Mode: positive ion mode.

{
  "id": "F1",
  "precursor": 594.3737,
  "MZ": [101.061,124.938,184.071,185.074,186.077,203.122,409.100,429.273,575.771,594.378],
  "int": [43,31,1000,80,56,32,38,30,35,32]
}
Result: Tentatively the lipid PC 21:1;O (C29H56NO9P, [M+H]+). Estimated probability 0.61. Retention 421 s.
Peaks:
  184.071 = C5H15NO4P+
  594.378 = C29H57NO9P+ (precursor)

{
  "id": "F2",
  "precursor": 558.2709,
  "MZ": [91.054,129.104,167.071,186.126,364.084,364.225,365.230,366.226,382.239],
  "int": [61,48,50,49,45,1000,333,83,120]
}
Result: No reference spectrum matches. Ranked ion formulas (unconfirmed): C27H44NO9S+ 0.19; C30H40NO9+ 0.13. Neutral losses: C6H8O6 to 382.239. Fragments with one fitting formula: 91.054 C7H7+. Retention 220 s.

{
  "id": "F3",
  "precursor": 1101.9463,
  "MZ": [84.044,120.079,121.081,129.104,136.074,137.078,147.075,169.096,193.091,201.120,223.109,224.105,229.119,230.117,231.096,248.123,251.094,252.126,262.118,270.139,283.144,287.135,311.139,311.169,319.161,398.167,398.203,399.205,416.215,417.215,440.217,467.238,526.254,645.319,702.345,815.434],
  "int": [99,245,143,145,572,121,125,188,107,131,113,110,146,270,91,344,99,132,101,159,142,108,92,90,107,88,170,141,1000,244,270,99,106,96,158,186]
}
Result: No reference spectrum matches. Formula: undetermined. Fragments with one fitting formula: 147.075 C5H11N2O3+, 84.044 C4H6NO+. Retention 332 s.

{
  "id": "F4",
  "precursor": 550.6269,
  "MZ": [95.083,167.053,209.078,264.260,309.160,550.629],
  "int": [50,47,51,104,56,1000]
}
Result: Best ion formula, uncertain: C38H80N+. Retention 668 s.

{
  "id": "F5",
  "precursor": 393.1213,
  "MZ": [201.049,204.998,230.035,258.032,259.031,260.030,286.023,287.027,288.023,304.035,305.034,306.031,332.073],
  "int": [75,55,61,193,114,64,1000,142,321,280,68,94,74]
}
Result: Best ion formula, uncertain: C17H21N4O5S+. This ion alone may not settle the call. Some main peaks are unassigned, so the spectrum may be mixed. Retention 186 s.

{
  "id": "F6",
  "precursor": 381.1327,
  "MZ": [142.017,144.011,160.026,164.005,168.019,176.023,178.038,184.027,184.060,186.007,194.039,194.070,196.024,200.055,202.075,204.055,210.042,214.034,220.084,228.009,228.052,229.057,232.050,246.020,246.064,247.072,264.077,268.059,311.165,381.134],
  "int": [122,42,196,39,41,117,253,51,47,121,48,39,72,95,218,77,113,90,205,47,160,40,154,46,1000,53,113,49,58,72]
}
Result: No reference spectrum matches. Formula: undetermined. Retention 101 s.

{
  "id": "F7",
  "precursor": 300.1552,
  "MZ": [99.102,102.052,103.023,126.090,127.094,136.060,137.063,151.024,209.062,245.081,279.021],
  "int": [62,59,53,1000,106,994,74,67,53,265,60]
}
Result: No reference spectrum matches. Ranked ion formulas (unconfirmed): C13H22N3O5+ 0.08. Retention 59 s.

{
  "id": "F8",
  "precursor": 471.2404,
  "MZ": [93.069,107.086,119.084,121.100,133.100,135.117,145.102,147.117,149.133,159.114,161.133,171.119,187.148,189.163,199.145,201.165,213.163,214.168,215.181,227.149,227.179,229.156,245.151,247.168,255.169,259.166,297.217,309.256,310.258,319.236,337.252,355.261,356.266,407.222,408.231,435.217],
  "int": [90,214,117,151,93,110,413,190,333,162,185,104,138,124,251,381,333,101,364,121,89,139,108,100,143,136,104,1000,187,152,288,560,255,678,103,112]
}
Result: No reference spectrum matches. Formula: undetermined. Neutral losses: 2 H2O to 435.217, CH2O2 + H2O to 407.222. Fragments with one fitting formula: 135.117 C10H15+, 133.100 C10H13+, 121.100 C9H13+, 119.084 C9H11+, 107.086 C8H11+, 93.069 C7H9+. Retention 285 s.

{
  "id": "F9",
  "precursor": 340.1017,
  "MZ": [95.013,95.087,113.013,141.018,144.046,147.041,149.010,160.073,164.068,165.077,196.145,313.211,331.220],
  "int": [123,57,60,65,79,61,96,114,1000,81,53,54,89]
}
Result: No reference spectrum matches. Formula: undetermined. Neutral losses: C6H8O6 to 164.068. Fragments with one fitting formula: 95.013 C5H3O2+. Retention 158 s.

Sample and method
Source: Homo sapiens
Acquired on: maXis
Sample metadata: material: plasma
Title: S aureus infection biomarkers
Tags: GNPS, Metabolomics, plasma, human
Repository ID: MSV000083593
